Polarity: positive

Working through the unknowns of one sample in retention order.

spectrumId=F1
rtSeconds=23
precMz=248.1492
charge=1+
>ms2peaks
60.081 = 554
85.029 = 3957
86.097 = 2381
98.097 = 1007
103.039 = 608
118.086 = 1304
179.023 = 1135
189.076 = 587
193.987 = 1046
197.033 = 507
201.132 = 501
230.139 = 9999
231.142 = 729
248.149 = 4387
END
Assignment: Tentatively the lipid CAR 4:0;O (C11H21NO5, [M+H]+).
Peak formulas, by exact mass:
248.149 precursor
230.139 C11H20NO4+
189.076 C8H13O5+
118.086 C5H12NO2+
103.039 C4H7O3+
98.097 C6H12N+
86.097 C5H12N+
85.029 C4H5O2+
60.081 C3H10N+

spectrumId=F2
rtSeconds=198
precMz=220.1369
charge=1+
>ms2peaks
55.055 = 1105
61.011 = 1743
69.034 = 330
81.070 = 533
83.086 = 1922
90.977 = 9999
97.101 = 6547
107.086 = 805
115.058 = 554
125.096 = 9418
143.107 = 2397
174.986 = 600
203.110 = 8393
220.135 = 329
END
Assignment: Ion formula C10H22NO2S+; adduct and structure open. Class: Lactones.
Peak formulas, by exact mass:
220.135 precursor
203.110 C10H19O2S+
143.107 C8H15O2+
125.096 C8H13O+
115.058 C6H11S+
107.086 C8H11+
97.101 C7H13+
83.086 C6H11+
81.070 C6H9+
61.011 C2H5S+
55.055 C4H7+

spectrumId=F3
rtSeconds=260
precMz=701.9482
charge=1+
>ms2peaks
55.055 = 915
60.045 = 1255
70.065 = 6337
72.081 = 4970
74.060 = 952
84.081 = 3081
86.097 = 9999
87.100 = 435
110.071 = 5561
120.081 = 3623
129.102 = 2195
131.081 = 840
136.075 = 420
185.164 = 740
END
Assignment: Fragments with one fitting formula: 131.081 C5H11N2O2+, 129.102 C6H13N2O+, 120.081 C8H10N+, 110.071 C5H8N3+, 86.097 C5H12N+, 84.081 C5H10N+, 74.060 C3H8NO+, 72.081 C4H10N+, 70.065 C4H8N+, 60.045 C2H6NO+, 55.055 C4H7+. Formula: undetermined. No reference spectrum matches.

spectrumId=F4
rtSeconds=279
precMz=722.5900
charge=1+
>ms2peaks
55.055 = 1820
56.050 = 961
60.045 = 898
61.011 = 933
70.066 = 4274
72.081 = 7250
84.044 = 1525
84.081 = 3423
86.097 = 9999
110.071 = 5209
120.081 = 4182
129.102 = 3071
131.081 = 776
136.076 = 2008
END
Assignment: Fragments with one fitting formula: 136.076 C8H10NO+, 131.081 C5H11N2O2+, 129.102 C6H13N2O+, 120.081 C8H10N+, 110.071 C5H8N3+, 86.097 C5H12N+, 84.081 C5H10N+, 84.044 C4H6NO+, 72.081 C4H10N+, 70.066 C4H8N+, 60.045 C2H6NO+, 56.050 C3H6N+, 55.055 C4H7+. Formula candidates: C38H80N3O9+ (score 0.09, explains 87%). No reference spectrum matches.

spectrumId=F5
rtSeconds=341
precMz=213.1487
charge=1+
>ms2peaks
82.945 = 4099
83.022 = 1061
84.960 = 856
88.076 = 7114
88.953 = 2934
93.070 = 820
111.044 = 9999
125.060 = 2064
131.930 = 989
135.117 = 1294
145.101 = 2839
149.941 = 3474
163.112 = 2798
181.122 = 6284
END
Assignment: Ion C12H21O3+, likely [M+H]+ of C12H20O3; structure open.
Ranked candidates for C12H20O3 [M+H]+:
3-hexylidene-4-methoxy-5-methyloxolan-2-one, CCCCCC=C1C(=O)OC(C)C1OC, p=6%
3-hexan-2-yl-4-(methoxymethyl)-2H-furan-5-one, CCCCC(C)C1=C(COC)C(=O)OC1, p=4%
5-methoxy-3,4-dimethyl-5-pentylfuran-2-one, CCCCCC1(OC)OC(=O)C(C)=C1C, p=4%
something else, p=86%
Peak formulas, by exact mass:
181.122 C11H17O2+
163.112 C11H15O+
145.101 C11H13+
135.117 C10H15+
125.060 C7H9O2+
111.044 C6H7O2+
93.070 C7H9+

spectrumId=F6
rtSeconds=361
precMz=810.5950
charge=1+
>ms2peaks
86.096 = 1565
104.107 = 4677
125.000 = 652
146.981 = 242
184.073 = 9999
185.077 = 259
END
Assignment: Fragments with one fitting formula: 104.107 C5H14NO+, 86.096 C5H12N+. Formula: undetermined. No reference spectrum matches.

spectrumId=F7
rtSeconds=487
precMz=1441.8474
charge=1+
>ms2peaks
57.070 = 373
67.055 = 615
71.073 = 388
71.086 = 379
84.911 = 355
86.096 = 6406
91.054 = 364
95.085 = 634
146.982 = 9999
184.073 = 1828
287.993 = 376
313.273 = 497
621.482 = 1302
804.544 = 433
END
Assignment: Fragments with one fitting formula: 95.085 C7H11+, 86.096 C5H12N+, 67.055 C5H7+. Formula: undetermined. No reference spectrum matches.
